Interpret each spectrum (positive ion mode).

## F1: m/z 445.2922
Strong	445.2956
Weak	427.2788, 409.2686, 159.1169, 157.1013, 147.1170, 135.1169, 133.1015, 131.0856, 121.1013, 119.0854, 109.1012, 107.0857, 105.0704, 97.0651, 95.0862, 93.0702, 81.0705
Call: Small ions: 147.1170 C11H15+, 135.1169 C10H15+, 109.1012 C8H13+, 107.0857 C8H11+, 105.0704 C8H9+, 95.0862 C7H11+, 93.0702 C7H9+, 81.0705 C6H9+. Retention time: 574 s.

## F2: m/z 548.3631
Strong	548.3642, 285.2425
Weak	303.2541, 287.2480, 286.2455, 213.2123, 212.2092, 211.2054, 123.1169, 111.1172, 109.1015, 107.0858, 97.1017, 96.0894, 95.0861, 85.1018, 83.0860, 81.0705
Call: Ion formula probably C24H54NO12+. The call may need more than this one scan. Confidence 0.68. Retention time: 576 s.

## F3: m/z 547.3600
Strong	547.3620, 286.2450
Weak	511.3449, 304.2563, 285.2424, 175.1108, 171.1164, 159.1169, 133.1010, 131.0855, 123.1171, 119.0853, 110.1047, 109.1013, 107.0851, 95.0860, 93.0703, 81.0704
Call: Small ions: 159.1169 C12H15+, 131.0855 C10H11+, 123.1171 C9H15+, 119.0853 C9H11+, 109.1013 C8H13+, 95.0860 C7H11+, 93.0703 C7H9+, 81.0704 C6H9+. Retention time: 578 s.

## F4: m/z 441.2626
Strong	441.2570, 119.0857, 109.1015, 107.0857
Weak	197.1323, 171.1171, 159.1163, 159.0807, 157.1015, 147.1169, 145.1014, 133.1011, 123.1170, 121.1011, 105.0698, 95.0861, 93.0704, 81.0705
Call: Ion formula probably C27H37O5+. Confidence 0.82. Retention time: 579 s.
Candidates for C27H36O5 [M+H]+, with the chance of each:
COC(=O)C1(C)CCCC2(C)C1CCC13C=C(C(C)C)C(CC21)C1C(=O)C2OC2C(=O)C13 (10%)
COC1(C)C=C(C)C(C(C)=CC=CC=CC=CC2(C)C3OC(=O)C2(C)C(=O)C3C)OC1C (3%)
none of these (87%)

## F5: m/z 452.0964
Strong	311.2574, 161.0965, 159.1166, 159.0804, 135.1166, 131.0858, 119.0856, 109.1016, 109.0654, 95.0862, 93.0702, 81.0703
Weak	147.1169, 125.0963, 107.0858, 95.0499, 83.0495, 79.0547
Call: Small ions: 159.0804 C11H11O+, 131.0858 C10H11+, 119.0856 C9H11+, 109.1016 C8H13+, 109.0654 C7H9O+, 95.0862 C7H11+, 93.0702 C7H9+, 81.0703 C6H9+. Retention time: 580 s.

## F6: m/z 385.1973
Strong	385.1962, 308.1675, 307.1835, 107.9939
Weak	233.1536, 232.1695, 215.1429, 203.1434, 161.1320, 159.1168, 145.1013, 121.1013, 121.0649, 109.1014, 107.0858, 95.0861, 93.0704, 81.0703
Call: Small ions: 159.1168 C12H15+, 121.0649 C8H9O+, 109.1014 C8H13+, 107.0858 C8H11+, 95.0861 C7H11+, 93.0704 C7H9+, 81.0703 C6H9+. Retention time: 581 s.

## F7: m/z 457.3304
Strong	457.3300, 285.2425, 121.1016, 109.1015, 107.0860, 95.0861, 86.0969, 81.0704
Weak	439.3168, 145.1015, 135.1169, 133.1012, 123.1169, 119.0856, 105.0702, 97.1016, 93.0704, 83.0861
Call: Small ions: 135.1169 C10H15+, 119.0856 C9H11+, 109.1015 C8H13+, 107.0860 C8H11+, 95.0861 C7H11+, 93.0704 C7H9+, 86.0969 C5H12N+, 81.0704 C6H9+. Retention time: 582 s.

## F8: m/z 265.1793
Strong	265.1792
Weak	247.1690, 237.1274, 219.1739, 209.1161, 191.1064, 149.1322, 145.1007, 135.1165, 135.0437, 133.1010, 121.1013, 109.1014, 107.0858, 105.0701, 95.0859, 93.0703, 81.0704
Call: Neutral losses: H2O to 247.1690, CH2O2 to 219.1739. Ion formula probably C16H25O3+. Confidence 0.86. Retention time: 582 s.

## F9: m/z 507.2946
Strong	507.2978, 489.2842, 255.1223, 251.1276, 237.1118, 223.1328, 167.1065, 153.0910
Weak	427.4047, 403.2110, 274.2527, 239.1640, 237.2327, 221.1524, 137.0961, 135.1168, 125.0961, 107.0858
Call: Small ions: 137.0961 C9H13O+, 135.1168 C10H15+, 125.0961 C8H13O+, 107.0858 C8H11+. Retention time: 583 s.

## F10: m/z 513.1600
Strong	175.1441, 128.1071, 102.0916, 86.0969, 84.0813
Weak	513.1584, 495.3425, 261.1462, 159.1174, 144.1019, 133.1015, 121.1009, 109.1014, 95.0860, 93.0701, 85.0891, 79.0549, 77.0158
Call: Small ions: 159.1174 C12H15+, 144.1019 C7H14NO2+, 128.1071 C7H14NO+, 109.1014 C8H13+, 102.0916 C5H12NO+, 95.0860 C7H11+, 86.0969 C5H12N+, 84.0813 C5H10N+. Retention time: 586 s.

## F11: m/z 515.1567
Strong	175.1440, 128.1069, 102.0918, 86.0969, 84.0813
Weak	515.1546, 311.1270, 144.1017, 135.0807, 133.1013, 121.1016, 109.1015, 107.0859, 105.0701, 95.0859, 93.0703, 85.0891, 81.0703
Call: Small ions: 128.1069 C7H14NO+, 107.0859 C8H11+, 105.0701 C8H9+, 102.0918 C5H12NO+, 95.0859 C7H11+, 93.0703 C7H9+, 86.0969 C5H12N+, 84.0813 C5H10N+. Retention time: 587 s.

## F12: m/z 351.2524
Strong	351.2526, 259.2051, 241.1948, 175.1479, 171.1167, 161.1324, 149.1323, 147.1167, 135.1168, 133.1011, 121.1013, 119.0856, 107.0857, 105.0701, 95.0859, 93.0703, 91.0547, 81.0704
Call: Likely the lipid MG 18:4 (C21H34O4, [M+H]+). Confidence 0.72. Retention time: 590 s.

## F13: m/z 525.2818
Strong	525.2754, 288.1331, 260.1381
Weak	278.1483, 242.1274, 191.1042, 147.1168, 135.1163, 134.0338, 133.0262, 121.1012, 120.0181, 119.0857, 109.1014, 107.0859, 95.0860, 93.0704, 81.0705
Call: Small ions: 109.1014 C8H13+, 107.0859 C8H11+, 81.0705 C6H9+. Retention time: 596 s.

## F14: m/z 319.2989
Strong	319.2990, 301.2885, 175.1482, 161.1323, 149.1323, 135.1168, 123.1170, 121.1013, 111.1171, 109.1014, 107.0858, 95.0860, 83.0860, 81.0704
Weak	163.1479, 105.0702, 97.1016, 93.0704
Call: Neutral losses: H2O to 301.2885. C22H39O+; most likely C22H40O2 as [M+H-H2O]+. No structure assigned. Class: Fatty Acyls. Confidence 0.80. Retention time: 597 s.

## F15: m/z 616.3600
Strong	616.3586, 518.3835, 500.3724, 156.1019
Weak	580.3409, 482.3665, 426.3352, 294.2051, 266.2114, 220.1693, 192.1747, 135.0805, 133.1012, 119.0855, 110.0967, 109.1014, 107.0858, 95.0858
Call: Neutral losses: 2 H2O to 580.3409, H3PO4 to 518.3835. Tentative formulas, best first: C31H55NO9P+, score 0.86. Top candidate: [M+H]+ of C31H54NO9P. Under C31H55NO9P+: fragment formulas: 580.3409 C31H51NO7P+, 518.3835 C31H52NO5+, 156.1019 C8H14NO2+, 110.0967 C7H12N+. Retention time: 600 s.

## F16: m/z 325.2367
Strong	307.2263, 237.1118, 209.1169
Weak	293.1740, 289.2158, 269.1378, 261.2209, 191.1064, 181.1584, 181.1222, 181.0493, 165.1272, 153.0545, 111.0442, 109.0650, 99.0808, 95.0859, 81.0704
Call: Neutral losses: H2O to 307.2263, 2 H2O to 289.2158. Fragment formulas: 307.2263 C19H31O3+, 289.2158 C19H29O2+, 261.2209 C18H29O+, 209.1169 C12H17O3+, 165.1272 C11H17O+, 153.0545 C8H9O3+. C19H33O4+; most likely C19H32O4 as [M+H]+. No structure assigned. Confidence 0.79. Retention time: 605 s.

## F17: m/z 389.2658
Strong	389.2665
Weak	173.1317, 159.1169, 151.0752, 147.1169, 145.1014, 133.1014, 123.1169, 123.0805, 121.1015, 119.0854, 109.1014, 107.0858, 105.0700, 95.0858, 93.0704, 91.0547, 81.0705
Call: Small ions: 123.0805 C8H11O+, 119.0854 C9H11+, 109.1014 C8H13+, 107.0858 C8H11+, 105.0700 C8H9+, 95.0858 C7H11+, 93.0704 C7H9+, 81.0705 C6H9+. Tentative formulas, best first: C22H38NaO4+, score 0.25. Retention time: 606 s.

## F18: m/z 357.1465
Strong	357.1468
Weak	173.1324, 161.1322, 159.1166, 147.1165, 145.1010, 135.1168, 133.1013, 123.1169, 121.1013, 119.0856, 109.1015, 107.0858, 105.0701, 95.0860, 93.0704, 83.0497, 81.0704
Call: Small ions: 159.1166 C12H15+, 119.0856 C9H11+, 109.1015 C8H13+, 107.0858 C8H11+, 105.0701 C8H9+, 95.0860 C7H11+, 93.0704 C7H9+, 81.0704 C6H9+. Retention time: 607 s.

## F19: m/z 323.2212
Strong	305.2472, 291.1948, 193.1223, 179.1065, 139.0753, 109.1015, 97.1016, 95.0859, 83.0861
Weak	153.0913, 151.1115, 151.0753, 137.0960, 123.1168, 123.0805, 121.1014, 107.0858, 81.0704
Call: Neutral losses: CH4O to 291.1948. C19H31O4+; most likely C19H30O4 as [M+H]+. No structure assigned. Confidence 0.77. Retention time: 610 s.

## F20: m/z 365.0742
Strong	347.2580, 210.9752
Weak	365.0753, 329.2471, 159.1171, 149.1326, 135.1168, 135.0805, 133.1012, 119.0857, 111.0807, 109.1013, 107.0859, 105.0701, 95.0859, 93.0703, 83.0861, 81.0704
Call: Small ions: 159.1171 C12H15+, 135.1168 C10H15+, 111.0807 C7H11O+, 109.1013 C8H13+, 107.0859 C8H11+, 95.0859 C7H11+, 83.0861 C6H11+, 81.0704 C6H9+. Tentative formulas, best first: C12H18N2O9P+, score 0.21; C18H22BrO3+, score 0.16. Retention time: 613 s.

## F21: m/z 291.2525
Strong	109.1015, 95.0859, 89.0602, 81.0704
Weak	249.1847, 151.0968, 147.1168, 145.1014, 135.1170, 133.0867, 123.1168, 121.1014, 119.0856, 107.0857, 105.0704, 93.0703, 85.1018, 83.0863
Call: Ion formula probably C16H35O4+. The call may need more than this one scan. Confidence 0.56. Retention time: 621 s.
Candidates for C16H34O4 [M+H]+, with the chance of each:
2-[2-(2-decoxyethoxy)ethoxy]ethanol, CCCCCCCCCCOCCOCCOCCO (26%)
2-[2-(2-decan-2-yloxyethoxy)ethoxy]ethanol, CCCCCCCCC(C)OCCOCCOCCO (8%)
none of these (66%)

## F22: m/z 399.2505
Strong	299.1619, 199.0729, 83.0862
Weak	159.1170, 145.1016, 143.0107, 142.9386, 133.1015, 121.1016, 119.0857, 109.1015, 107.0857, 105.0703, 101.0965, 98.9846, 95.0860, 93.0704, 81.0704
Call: [M+H]+ of C18H39O7P, probably Tri(butoxyethyl)phosphate, CCCCOCCOP(=O)(OCCOCCCC)OCCOCCCC. Class: Organic phosphoric acids and derivatives. Confidence 0.82. Retention time: 628 s.
Candidates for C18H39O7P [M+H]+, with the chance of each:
Tri(butoxyethyl)phosphate, CCCCOCCOP(=O)(OCCOCCCC)OCCOCCCC (82%)
none of these (18%)

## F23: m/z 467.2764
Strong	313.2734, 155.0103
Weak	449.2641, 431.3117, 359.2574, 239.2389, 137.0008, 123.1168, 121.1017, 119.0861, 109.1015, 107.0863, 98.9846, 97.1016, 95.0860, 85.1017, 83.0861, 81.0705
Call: Ion formula probably C22H44O8P+. Confidence 0.68. Retention time: 630 s.

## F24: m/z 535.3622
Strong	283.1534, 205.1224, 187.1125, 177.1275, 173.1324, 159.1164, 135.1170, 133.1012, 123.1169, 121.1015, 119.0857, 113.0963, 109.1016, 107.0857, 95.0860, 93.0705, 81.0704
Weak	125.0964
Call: Composition C31H51O7+; not identified further. Confidence 0.99. Retention time: 632 s.

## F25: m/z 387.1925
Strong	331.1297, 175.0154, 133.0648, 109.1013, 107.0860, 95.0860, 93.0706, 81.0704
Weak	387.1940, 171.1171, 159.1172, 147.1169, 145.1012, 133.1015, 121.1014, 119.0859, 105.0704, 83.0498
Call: Ion formula probably C21H27N2O5+. This scan alone may not settle the call. Confidence 0.54. Retention time: 633 s.

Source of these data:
Source given for the study: environmental samples
Instrument: Q Exactive
Preparation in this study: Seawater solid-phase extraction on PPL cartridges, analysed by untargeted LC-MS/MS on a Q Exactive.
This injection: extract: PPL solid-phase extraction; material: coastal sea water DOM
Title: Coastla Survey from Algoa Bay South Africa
